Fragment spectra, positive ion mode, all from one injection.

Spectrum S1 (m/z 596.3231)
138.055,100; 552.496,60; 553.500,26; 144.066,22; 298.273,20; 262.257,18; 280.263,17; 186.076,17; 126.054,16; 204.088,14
By mass alone: 144.066 C6H10NO3+. Retention time: 11.9 min.

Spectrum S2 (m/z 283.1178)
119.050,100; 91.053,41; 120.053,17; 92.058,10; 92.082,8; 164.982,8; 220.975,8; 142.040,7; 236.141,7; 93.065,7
C14H19O6+; most likely C14H18O6 as [M+H]+. No structure assigned. This scan alone may not settle the call. Confidence 0.70. Retention time: 6.9 min.
Annotated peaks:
- 119.050 C8H7O+
- 91.053 C7H7+

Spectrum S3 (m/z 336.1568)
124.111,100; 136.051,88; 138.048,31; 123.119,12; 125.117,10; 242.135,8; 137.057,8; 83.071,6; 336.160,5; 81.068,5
Ion formula probably C16H22N3O5+. The call may need more than this one scan. Confidence 0.53. Retention time: 7.6 min.
Annotated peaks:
- 136.051 C6H6N3O+
- 124.111 C8H14N+

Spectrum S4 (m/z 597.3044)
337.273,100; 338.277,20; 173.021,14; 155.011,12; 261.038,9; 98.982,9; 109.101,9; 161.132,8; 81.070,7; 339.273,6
Tentatively the lipid LPI 18:2 (C27H49O12P, [M+H]+). Confidence 0.64. Retention time: 8.3 min.
Annotated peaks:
- 337.273 C21H37O3+
- 173.021 C3H10O6P+
- 161.132 C12H17+
- 155.011 C3H8O5P+
- 109.101 C8H13+
- 81.070 C6H9+

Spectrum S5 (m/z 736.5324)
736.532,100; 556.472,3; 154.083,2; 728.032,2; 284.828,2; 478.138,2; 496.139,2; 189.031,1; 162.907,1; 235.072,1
Ion formula probably C40H75NNaO9+. This ion alone may not settle the call. Retention time: 12.4 min.

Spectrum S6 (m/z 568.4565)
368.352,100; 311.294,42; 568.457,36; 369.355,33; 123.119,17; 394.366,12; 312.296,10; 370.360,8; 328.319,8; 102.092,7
C33H62NO6+; most likely C33H61NO6 as [M+H]+. No structure assigned. Confidence 0.82. Retention time: 10.1 min.
Annotated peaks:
- 568.457 C33H62NO6+ precursor
- 394.366 C25H48NO2+
- 368.352 C23H46NO2+
- 328.319 C20H42NO2+
- 311.294 C20H39O2+
- 102.092 C5H12NO+
Candidates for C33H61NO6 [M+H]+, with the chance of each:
- CCCCCCCCCCCCCCCCCC(=O)OCCN1C(C)(C)CC(OC(=O)CCC(=O)O)CC1(C)C (in silico), p=0.21
- not listed, p=0.79

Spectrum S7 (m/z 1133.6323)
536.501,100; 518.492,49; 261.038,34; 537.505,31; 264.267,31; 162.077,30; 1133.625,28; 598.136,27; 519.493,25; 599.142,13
No confident match or formula. Retention time: 11.1 min.

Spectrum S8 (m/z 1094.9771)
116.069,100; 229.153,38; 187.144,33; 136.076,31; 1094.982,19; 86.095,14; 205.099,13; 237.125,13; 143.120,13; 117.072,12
By mass alone: 116.069 C5H10NO2+, 86.095 C5H12N+. Retention time: 7.0 min.

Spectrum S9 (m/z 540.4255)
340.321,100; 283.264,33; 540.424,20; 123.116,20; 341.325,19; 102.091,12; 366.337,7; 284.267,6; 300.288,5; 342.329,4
C31H58NO6+; most likely C31H57NO6 as [M+H]+. No structure assigned. Likely class: Fatty Acyls. Confidence 0.81. Retention time: 9.5 min.
Annotated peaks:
- 540.424 C31H58NO6+ precursor
- 366.337 C23H44NO2+
- 340.321 C21H42NO2+
- 300.288 C18H38NO2+
- 283.264 C18H35O2+
- 123.116 C9H15+
- 102.091 C5H12NO+
Candidates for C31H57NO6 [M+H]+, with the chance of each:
- CCCCCCCCCCCCCCCC(=O)OCCN1C(C)(C)CC(OC(=O)CCC(=O)O)CC1(C)C (in silico), p=0.23
- not listed, p=0.77

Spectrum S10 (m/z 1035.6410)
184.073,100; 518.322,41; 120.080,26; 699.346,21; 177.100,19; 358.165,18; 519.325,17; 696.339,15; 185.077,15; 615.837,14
Tentatively the lipid LPC 18:3 (C26H48NO7P, [2M+H]+). This ion alone may not settle the call. Confidence 0.69. Retention time: 7.9 min.
Annotated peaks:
- 184.073 C5H15NO4P+

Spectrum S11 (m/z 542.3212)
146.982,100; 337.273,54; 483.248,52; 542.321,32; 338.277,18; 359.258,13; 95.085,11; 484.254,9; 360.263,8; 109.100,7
C26H50NNaO7P+; most likely C26H50NO7P as [M+Na]+. No structure assigned. Likely class: Glycerophospholipids. Confidence 0.95. Retention time: 8.2 min.
Annotated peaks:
- 542.321 C26H50NNaO7P+ precursor
- 483.248 C23H41NaO7P+ (loss of C3H9N)
- 146.982 C2H5NaO4P+
- 109.100 C8H13+
- 95.085 C7H11+

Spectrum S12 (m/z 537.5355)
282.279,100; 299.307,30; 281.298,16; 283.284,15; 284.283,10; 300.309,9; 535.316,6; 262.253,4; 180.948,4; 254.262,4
[M+H]+ of C34H68N2O2; a weak lead is N-[2-(hexadecanoylamino)ethyl]hexadecanamide, CCCCCCCCCCCCCCCC(=O)NCCNC(=O)CCCCCCCCCCCCCCC or something close to it. Confidence 0.65. Retention time: 12.4 min.
Annotated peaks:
- 299.307 C18H39N2O+
- 282.279 C18H36NO+
- 262.253 C18H32N+
Candidates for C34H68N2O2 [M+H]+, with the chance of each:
- N-[2-(hexadecanoylamino)ethyl]hexadecanamide, CCCCCCCCCCCCCCCC(=O)NCCNC(=O)CCCCCCCCCCCCCCC, p=0.65
- not listed, p=0.35

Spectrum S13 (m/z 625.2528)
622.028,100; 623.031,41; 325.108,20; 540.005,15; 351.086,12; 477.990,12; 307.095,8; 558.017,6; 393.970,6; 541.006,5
Composition C36H37N2O8+; not identified further. Much of the strong signal is not assigned to this ion. Retention time: 6.7 min.

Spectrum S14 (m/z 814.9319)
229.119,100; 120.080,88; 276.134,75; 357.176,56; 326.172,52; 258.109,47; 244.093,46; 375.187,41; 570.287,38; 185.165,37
No confident match or formula. Retention time: 6.5 min.

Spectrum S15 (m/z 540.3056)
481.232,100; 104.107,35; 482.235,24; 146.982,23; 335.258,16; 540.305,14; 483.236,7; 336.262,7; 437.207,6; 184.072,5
C26H48NNaO7P+; most likely C26H48NO7P as [M+Na]+. No structure assigned. Likely class: Glycerophospholipids. Confidence 0.77. Retention time: 8.0 min.
Annotated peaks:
- 540.305 C26H48NNaO7P+ precursor
- 481.232 C23H39NaO7P+ (loss of C3H9N)
- 437.207 C21H35NaO6P+
- 146.982 C2H5NaO4P+
- 104.107 C5H14NO+

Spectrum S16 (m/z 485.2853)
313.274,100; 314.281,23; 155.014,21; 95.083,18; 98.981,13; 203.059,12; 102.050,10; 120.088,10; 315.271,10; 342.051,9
Probably LPG 16:0, C22H45O9P, as [M+H]+. Confidence 0.74. Retention time: 9.0 min.
Annotated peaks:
- 313.274 C19H37O3+

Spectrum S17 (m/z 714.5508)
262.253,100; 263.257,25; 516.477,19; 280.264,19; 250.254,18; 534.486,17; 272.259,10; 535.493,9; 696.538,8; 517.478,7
Tentatively the lipid HexCer 34:2;O3 (C40H75NO9, [M+H]+). Confidence 0.53. Retention time: 12.4 min.
Annotated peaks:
- 696.538 C40H74NO8+ (loss of H2O)
- 534.486 C34H64NO3+
- 516.477 C34H62NO2+
- 280.264 C18H34NO+
- 272.259 C16H34NO2+
- 262.253 C18H32N+
- 250.254 C17H32N+

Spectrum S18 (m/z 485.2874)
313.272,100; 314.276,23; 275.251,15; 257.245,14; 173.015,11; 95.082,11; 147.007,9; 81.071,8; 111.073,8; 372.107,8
Probably LPG 16:0, C22H45O9P, as [M+H]+. Confidence 0.74. Retention time: 8.8 min.
Annotated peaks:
- 313.272 C19H37O3+

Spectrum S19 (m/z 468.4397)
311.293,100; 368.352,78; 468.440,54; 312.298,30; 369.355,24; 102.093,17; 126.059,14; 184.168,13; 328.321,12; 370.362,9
Composition C29H58NO3+; not identified further. This scan alone may not settle the call. Confidence 0.95. Retention time: 9.9 min.
Annotated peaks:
- 468.440 C29H58NO3+ precursor
- 368.352 C23H46NO2+
- 328.321 C20H42NO2+
- 311.293 C20H39O2+
- 184.168 C11H22NO+

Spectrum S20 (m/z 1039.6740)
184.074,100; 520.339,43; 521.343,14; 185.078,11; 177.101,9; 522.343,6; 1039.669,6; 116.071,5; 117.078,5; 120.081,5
Ion formula probably C52H101N2O14P2+. Confidence 0.78. Retention time: 8.2 min.
Annotated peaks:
- 1039.669 C52H101N2O14P2+ precursor
- 177.101 C10H13N2O+
- 116.071 C5H10NO2+

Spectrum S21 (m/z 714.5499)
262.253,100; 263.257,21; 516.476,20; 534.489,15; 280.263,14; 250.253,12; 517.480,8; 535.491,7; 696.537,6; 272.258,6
Tentatively the lipid HexCer 34:2;O3 (C40H75NO9, [M+H]+). Confidence 0.53. Retention time: 12.4 min.
Annotated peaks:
- 696.537 C40H74NO8+ (loss of H2O)
- 534.489 C34H64NO3+
- 516.476 C34H62NO2+
- 280.263 C18H34NO+
- 272.258 C16H34NO2+
- 262.253 C18H32N+
- 250.253 C17H32N+

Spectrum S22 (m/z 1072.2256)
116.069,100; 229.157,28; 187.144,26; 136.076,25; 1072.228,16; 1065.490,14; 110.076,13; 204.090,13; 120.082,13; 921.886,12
By mass alone: 116.069 C5H10NO2+. Retention time: 7.0 min.

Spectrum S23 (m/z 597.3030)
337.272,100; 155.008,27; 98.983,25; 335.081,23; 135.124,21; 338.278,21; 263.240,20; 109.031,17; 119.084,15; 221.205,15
Tentatively the lipid LPI 18:2 (C27H49O12P, [M+H]+). Retention time: 8.3 min.

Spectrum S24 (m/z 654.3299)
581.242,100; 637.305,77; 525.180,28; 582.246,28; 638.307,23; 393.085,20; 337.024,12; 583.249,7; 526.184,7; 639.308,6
Mass differences fit NH3 to 637.305. Formula candidates: C36H48NO10+ (98% of fragment height). Retention time: 10.9 min.

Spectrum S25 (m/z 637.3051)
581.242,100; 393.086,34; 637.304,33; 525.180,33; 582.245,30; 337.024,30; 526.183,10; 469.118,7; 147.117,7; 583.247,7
Ion formula probably C33H51O8P2+. Confidence 0.58. Retention time: 10.9 min.
Annotated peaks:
- 637.304 C33H51O8P2+ precursor
- 581.242 C29H43O8P2+ (loss of C4H8)
- 525.180 C25H35O8P2+
- 469.118 C21H27O8P2+
- 393.086 C15H23O8P2+
- 147.117 C11H15+

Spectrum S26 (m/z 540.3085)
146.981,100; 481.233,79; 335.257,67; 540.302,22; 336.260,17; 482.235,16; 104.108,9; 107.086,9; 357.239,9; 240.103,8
C26H48NNaO7P+; most likely C26H48NO7P as [M+Na]+. No structure assigned. Confidence 0.94. Retention time: 7.9 min.
Annotated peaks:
- 540.302 C26H48NNaO7P+ precursor
- 481.233 C23H39NaO7P+ (loss of C3H9N)
- 240.103 C15H14NO2+
- 146.981 C2H5NaO4P+
- 107.086 C8H11+
- 104.108 C5H14NO+

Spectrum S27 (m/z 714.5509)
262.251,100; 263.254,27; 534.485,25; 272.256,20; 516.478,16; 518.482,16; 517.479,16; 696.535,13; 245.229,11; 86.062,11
Probably HexCer 34:2;O3, C40H75NO9, as [M+H]+. Confidence 0.74. Retention time: 12.3 min.
Annotated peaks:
- 696.535 C40H74NO8+ (loss of H2O)
- 534.485 C34H64NO3+
- 518.482 C30H64NO5+
- 516.478 C34H62NO2+
- 272.256 C16H34NO2+
- 262.251 C18H32N+

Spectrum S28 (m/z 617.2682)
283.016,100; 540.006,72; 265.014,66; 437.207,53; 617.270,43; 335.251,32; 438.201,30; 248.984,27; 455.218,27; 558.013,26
Ion formula probably C27H47NaO12P+. This ion alone may not settle the call. Confidence 0.54. Retention time: 7.9 min.
Annotated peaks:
- 617.270 C27H47NaO12P+ precursor
- 455.218 C21H37NaO7P+
- 437.207 C21H35NaO6P+

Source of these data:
Organism or sample type: Solanum tuberosum
Acquired on: maXis Impact
Method: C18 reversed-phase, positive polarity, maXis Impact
Material: potato tuber
Flesh color: White
Strain: Atlantic
Treatment: Baked
Study: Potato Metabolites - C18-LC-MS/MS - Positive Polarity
Tags: Potato metabolites
MassIVE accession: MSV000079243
